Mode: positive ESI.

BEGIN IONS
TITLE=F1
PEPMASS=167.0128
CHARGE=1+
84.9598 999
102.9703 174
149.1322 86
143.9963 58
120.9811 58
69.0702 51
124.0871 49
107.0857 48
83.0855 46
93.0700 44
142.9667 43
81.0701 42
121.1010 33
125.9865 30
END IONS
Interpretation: Likely inorganic or metal-containing ion. Confidence 0.80. Eluted at 255 s.

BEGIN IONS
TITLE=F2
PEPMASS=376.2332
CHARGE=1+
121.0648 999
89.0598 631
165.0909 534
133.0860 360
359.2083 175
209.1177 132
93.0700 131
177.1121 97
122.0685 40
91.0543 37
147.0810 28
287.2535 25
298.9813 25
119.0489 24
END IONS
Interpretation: Main product ions: 165.0909 C10H13O2+, 121.0648 C8H9O+, 89.0598 C4H9O2+. Likely OCCOCCOCCOCCOCCOCCOc1ccccc1 (C18H30O7, [M+NH4]+). Confidence 0.78. Eluted at 236 s.
Chance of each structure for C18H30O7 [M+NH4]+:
78% OCCOCCOCCOCCOCCOCCOc1ccccc1
22% not listed

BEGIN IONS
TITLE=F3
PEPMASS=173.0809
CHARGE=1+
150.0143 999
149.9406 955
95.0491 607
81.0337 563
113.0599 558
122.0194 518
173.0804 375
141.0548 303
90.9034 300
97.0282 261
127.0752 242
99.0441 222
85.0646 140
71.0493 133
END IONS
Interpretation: Tentative composition C8H13O4+. Confidence 0.64. Eluted at 252 s.

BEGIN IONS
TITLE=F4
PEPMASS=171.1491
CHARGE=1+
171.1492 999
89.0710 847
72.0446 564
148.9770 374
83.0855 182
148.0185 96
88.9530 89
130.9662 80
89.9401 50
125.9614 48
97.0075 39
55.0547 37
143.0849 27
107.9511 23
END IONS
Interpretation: C9H19N2O+; most likely C9H18N2O as [M+H]+. No structure assigned. Confidence 0.88. Eluted at 243 s.
Chance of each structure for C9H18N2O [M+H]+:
49% 3-Cyclohexyl-1,1-dimethylurea, CN(C)C(=O)NC1CCCCC1
51% not listed

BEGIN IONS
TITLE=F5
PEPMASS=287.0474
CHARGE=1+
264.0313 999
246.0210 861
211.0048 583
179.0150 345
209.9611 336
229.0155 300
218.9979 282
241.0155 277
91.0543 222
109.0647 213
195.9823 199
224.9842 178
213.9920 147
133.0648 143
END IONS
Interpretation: Likely iron adduct ion: FeC13H15N2O2+. Confidence 0.64. Eluted at 250 s.

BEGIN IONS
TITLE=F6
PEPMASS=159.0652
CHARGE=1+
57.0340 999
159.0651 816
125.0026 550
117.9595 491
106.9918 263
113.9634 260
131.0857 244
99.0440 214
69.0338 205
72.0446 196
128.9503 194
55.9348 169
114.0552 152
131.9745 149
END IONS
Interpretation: Ion formula C7H11O4+; adduct and structure open. This scan alone may not settle the call. Eluted at 246 s.

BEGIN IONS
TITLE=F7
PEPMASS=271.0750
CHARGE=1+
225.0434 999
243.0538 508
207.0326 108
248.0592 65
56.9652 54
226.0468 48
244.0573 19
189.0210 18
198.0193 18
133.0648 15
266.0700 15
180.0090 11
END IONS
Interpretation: Likely siloxane background ion. Confidence 0.95. Eluted at 250 s.

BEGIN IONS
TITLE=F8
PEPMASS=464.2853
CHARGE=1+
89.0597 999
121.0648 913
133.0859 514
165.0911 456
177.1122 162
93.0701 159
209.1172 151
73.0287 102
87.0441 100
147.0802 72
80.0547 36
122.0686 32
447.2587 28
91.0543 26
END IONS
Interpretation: Tentatively OCCOCCOCCOCCOCCOCCOCCOCCOc1ccccc1 (C22H38O9, [M+NH4]+). Class: Phenol ethers. Confidence 0.67. Eluted at 246 s.
Chance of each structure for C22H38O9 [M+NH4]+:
67% OCCOCCOCCOCCOCCOCCOCCOCCOc1ccccc1
33% not listed

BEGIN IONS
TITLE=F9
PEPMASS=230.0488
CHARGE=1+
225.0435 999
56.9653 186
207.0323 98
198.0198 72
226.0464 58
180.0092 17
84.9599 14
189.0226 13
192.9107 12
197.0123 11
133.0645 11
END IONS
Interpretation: Likely siloxane background ion. Confidence 0.95. Eluted at 251 s.

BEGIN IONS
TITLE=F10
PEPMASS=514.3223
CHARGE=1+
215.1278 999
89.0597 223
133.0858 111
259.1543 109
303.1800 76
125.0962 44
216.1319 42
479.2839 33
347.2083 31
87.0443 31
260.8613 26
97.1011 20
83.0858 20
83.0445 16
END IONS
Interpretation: C23H48NO11+; most likely C23H44O11 as [M+NH4]+. No structure assigned. Confidence 0.87. Eluted at 239 s.
Chance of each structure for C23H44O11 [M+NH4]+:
15% O=C(O)CCCCCCCC(=O)OCCOCCOCCOCCOCCOCCOCCO (in silico)
7% O=C(CCCCCCCC(=O)OCCOCCOCCOCCO)OCCOCCOCCO (in silico)
78% not listed

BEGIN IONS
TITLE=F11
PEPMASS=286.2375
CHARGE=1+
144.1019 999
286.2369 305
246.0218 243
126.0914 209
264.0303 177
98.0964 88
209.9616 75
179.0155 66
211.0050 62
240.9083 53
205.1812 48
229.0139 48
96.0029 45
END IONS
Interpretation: C16H32NO3+; most likely C16H31NO3 as [M+H]+. No structure assigned. This scan alone may not settle the call. Confidence 0.78. Eluted at 248 s.

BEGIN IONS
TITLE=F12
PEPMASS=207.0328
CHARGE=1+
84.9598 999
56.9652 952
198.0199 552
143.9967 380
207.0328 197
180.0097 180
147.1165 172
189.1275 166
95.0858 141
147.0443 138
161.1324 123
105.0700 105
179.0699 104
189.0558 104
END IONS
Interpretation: Likely calcium adduct ion: CaC9H11O3+. Confidence 0.95. Eluted at 252 s.

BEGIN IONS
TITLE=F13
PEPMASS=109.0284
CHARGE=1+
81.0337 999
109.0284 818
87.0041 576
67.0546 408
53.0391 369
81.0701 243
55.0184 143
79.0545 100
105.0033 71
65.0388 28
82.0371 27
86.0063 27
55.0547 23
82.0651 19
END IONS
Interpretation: Fragments: 81.0337 C5H5O+, 55.0184 C3H3O+, 53.0391 C4H5+. Tentatively 5-Hydroxymethyl-2-furancarboxaldehyde, O=Cc1ccc(CO)o1 (C6H6O3, [M+H-H2O]+). Confidence 0.54. Eluted at 239 s.
Chance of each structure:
54% 5-Hydroxymethyl-2-furancarboxaldehyde, O=Cc1ccc(CO)o1 as [M+H-H2O]+
4% 1,4-benzoquinone, O=C1C=CC(=O)C=C1 as [M+H]+
42% not listed

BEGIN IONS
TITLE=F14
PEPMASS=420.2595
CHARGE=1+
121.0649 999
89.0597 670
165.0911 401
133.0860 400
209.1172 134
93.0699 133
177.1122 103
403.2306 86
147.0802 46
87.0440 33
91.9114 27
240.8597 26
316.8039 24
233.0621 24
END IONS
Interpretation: Peaks explained: 165.0911 C10H13O2+, 121.0649 C8H9O+, 89.0597 C4H9O2+. Likely OCCOCCOCCOCCOCCOCCOCCOc1ccccc1 (C20H34O8, [M+NH4]+). Confidence 0.78. Eluted at 242 s.
Chance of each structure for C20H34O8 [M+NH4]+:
78% OCCOCCOCCOCCOCCOCCOCCOc1ccccc1
22% not listed

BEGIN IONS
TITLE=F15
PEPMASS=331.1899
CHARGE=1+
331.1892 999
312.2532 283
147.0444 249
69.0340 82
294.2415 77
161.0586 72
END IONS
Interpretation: Fragment formulas: 147.0444 C9H7O2+, 69.0340 C4H5O+. Ion formula C20H27O4+; adduct and structure open. Eluted at 236 s.

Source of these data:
Sample origin: Homo sapiens
Instrument: Q Exactive
Time: 10:00 h
Material: saliva
Extract: 80% methanol
Title: SEED - Saliva Dataset
